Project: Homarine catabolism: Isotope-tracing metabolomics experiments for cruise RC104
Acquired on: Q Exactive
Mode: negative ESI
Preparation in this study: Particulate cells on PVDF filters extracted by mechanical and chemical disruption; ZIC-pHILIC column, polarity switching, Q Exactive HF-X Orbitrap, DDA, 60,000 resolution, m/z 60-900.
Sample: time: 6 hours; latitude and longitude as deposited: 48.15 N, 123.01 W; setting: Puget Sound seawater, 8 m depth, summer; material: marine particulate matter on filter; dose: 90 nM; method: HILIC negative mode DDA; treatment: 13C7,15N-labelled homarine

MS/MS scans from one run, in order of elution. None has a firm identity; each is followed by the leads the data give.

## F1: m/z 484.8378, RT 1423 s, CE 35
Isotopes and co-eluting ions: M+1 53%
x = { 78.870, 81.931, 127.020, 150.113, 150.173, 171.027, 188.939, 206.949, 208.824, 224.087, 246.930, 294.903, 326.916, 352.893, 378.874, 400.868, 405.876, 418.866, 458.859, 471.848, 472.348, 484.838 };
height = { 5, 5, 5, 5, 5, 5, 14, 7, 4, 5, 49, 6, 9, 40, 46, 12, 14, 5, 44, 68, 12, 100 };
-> Likely inorganic or metal-containing ion.

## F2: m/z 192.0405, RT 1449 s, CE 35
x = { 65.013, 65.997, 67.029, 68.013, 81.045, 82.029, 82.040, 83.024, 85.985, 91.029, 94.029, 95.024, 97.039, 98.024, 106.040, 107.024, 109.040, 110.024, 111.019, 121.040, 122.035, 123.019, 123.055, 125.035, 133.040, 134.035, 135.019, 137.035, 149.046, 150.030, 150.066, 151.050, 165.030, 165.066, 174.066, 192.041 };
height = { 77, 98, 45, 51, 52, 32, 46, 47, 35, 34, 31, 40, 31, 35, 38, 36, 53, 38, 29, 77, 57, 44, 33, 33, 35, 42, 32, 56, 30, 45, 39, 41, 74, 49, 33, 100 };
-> Losses from the precursor: HCN to 165.030, C2H2O to 150.030, C3H2O3 to 106.040. The spectrum may be mixed.

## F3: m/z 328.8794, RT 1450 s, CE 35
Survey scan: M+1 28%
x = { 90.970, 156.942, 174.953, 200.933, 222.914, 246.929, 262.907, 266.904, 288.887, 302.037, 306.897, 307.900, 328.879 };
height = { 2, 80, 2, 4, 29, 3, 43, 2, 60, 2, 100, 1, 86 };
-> Likely inorganic or metal-containing ion.

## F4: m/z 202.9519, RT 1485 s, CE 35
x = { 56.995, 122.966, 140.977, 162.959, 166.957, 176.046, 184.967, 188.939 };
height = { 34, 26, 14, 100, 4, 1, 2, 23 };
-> Likely inorganic or metal-containing ion.

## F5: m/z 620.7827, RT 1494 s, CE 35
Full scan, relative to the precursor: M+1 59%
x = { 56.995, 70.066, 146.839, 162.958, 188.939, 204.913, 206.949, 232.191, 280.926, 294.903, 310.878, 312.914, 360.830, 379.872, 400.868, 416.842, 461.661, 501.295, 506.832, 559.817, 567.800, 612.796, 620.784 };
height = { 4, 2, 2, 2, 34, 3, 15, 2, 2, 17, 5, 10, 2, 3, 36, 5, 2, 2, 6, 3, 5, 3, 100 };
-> Likely inorganic or metal-containing ion.

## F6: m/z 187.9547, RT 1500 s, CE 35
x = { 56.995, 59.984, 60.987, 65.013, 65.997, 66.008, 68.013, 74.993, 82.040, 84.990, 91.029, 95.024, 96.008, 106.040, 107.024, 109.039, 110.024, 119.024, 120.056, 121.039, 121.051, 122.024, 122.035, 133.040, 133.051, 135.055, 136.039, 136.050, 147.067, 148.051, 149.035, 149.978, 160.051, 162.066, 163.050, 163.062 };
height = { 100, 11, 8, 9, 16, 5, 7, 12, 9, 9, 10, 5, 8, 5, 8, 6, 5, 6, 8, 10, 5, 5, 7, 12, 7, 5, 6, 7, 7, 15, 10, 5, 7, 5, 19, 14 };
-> No annotation.
